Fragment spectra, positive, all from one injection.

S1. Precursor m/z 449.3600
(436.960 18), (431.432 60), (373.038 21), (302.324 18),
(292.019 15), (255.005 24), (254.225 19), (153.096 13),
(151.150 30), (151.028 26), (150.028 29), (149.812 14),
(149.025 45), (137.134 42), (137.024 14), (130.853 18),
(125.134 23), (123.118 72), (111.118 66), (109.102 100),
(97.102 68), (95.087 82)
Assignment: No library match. No formula scored well. Small ions: 125.134 C9H17+, 111.118 C8H15+, 97.102 C7H13+. Retention time: 64.6 min.

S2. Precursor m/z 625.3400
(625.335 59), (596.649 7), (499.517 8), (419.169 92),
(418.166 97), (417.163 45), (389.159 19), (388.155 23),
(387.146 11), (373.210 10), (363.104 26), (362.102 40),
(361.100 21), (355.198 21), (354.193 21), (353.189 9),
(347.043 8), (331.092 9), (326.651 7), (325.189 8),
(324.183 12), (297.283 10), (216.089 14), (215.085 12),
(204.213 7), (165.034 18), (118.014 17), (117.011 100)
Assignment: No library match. No formula scored well. Retention time: 64.9 min.

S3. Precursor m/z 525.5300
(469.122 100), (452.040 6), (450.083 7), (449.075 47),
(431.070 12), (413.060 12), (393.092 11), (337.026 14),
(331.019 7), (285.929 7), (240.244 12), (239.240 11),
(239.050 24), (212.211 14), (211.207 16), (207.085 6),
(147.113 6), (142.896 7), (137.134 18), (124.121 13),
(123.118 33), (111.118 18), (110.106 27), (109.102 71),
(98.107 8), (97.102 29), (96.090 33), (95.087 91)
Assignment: Likely inorganic or metal-containing ion. This scan alone may not settle the call. Retention time: 65.6 min.

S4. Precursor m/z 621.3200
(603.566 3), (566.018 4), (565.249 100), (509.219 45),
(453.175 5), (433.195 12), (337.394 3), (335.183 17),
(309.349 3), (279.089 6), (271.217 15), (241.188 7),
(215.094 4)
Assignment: Likely formula C33H50O7P2 ([M+H]+, ion C33H51O7P2+). Likely class: Benzene and substituted derivatives. This scan alone may not settle the call. Retention time: 65.5 min.
Ranked candidates for C33H50O7P2 [M+H]+: CC(C)(C)c1ccc(OP2OCC3(CO2)COP(=O)(Oc2ccc(C(C)(C)C)cc2C(C)(C)C)OC3)c(C(C)(C)C)c1 (0.29) | CC(C)(C)c1ccc(OP2(=O)OCC3(CO2)COP(=O)(c2ccc(C(C)(C)C)cc2C(C)(C)C)OC3)c(C(C)(C)C)c1 (in silico) (0.03) | something else (0.68)

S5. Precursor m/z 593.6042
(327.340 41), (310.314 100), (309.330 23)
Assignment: Likely CCCCCCCCCCCCCCCCCC(=O)NCCNC(=O)CCCCCCCCCCCCCCCCC or a close isomer (C38H76N2O2, [M+H]+). Likely class: Fatty Acyls. Retention time: 66.0 min.
Ranked candidates for C38H76N2O2 [M+H]+: CCCCCCCCCCCCCCCCCC(=O)NCCNC(=O)CCCCCCCCCCCCCCCCC (0.75) | something else (0.25)

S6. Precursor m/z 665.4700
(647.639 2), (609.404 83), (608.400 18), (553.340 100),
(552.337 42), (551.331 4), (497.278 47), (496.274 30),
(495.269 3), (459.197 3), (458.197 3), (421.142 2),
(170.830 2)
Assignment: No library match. Tentative formulas, best first: C38H65O9+, score 0.18. Retention time: 65.7 min.

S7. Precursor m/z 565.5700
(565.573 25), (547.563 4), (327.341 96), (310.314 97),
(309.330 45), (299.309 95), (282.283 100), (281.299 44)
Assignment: Likely N-[2-(hexadecanoylamino)ethyl]octadecanamide, CCCCCCCCCCCCCCCCCC(=O)NCCNC(=O)CCCCCCCCCCCCCCC or a close isomer (C36H72N2O2, [M+H]+). Retention time: 66.1 min.
Ranked candidates for C36H72N2O2 [M+H]+: N-[2-(hexadecanoylamino)ethyl]octadecanamide, CCCCCCCCCCCCCCCCCC(=O)NCCNC(=O)CCCCCCCCCCCCCCC (0.73) | something else (0.27)

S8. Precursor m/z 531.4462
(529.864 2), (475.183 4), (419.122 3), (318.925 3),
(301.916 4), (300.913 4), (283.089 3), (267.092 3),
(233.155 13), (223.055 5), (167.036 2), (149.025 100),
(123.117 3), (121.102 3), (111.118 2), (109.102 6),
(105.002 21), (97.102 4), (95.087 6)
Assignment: Tentative composition C34H59O4+. Retention time: 64.9 min.

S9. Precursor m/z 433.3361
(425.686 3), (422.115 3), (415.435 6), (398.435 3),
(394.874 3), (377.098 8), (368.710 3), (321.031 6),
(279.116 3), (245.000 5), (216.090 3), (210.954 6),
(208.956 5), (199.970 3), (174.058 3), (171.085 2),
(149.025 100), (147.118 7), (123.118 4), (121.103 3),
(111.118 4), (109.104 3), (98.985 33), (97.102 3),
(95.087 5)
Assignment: Tentative composition C27H45O4+. Retention time: 65.0 min.
Ranked candidates for C27H44O4 [M+H]+: 2-O-decyl 1-O-nonyl benzene-1,2-dicarboxylate, CCCCCCCCCCOC(=O)c1ccccc1C(=O)OCCCCCCCCC (0.16) | something else (0.84)

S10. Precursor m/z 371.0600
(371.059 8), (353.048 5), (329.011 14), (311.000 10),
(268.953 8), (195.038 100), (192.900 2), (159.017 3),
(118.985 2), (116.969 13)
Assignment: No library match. Tentative formulas, best first: C10H15N2O13+, score 0.33. Retention time: 64.1 min.

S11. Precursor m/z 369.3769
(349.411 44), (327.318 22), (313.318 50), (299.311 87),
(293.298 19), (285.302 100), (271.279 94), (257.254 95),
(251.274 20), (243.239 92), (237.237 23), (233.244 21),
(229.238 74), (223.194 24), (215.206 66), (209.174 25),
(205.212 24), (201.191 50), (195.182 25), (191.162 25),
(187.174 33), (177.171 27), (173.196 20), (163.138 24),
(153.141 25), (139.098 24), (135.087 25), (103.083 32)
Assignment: Tentative composition C24H49O2+. This scan alone may not settle the call. Some main peaks are unassigned, so the spectrum may be mixed. Retention time: 65.4 min.

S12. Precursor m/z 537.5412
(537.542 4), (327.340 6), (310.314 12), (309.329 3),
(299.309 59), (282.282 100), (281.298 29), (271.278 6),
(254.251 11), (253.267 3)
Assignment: Likely formula C34H68N2O2 ([M+H]+, ion C34H69N2O2+). Retention time: 64.8 min.
Ranked candidates for C34H68N2O2 [M+H]+: N-[2-(hexadecanoylamino)ethyl]hexadecanamide, CCCCCCCCCCCCCCCC(=O)NCCNC(=O)CCCCCCCCCCCCCCC (0.30) | CCCCCCCCCCCCCCCCCC(=O)NCCNC(=O)CCCCCCCCCCCCC (in silico) (0.04) | something else (0.66)

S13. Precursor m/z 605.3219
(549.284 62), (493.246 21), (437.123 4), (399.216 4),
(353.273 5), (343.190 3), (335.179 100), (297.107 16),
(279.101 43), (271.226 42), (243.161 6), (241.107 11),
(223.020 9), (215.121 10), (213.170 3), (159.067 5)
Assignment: Ion formula C33H51O6P2+; adduct and structure open. This scan alone may not settle the call. Retention time: 64.4 min.

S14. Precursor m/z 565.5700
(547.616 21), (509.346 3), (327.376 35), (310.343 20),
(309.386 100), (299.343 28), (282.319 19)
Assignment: Ion formula C36H73N2O2+; adduct and structure open. This scan alone may not settle the call. Some main peaks are unassigned, so the spectrum may be mixed. Retention time: 66.1 min.

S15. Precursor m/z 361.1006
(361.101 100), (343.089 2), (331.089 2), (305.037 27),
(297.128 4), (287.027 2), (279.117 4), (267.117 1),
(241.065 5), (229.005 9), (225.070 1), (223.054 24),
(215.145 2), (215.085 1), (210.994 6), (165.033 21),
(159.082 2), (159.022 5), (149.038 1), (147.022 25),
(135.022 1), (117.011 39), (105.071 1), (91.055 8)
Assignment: Likely calcium adduct ion: CaC17H21O6+. Retention time: 64.9 min.

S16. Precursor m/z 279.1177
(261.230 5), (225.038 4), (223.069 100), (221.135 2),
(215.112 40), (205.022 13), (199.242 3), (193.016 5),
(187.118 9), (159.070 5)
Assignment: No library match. Tentative formulas, best first: C14H19N2O2S+, score 0.58. Top candidate: [M+H]+ of C14H18N2O2S. Retention time: 65.1 min.

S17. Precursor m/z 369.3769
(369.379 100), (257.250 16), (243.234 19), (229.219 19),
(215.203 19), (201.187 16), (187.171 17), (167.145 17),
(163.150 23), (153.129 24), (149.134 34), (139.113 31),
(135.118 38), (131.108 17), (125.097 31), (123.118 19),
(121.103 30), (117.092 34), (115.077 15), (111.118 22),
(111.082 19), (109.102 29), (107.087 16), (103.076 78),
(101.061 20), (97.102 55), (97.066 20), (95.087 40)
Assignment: Tentative composition C24H49O2+. Likely class: Fatty Acyls. Retention time: 65.4 min.

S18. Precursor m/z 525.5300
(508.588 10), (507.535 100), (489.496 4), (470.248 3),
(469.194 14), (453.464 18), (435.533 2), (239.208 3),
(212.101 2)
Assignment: Likely inorganic or metal-containing ion. This scan alone may not settle the call. Retention time: 65.7 min.

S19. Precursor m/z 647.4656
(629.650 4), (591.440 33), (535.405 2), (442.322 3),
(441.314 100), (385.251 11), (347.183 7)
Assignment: Ion formula C42H64O3P+; adduct and structure open. This scan alone may not settle the call. Retention time: 65.3 min.

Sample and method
Sample origin: Mus musculus
MS platform: LTQ Orbitrap Velos
Preparation in this study: Lipid extraction from about 2x10^5 dendritic cells; LC-MS in positive ion mode on an LTQ Orbitrap Velos.
Method: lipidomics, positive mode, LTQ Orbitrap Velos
Material: dendritic cells
Treatment: mock inoculum
Time: 8 h
Data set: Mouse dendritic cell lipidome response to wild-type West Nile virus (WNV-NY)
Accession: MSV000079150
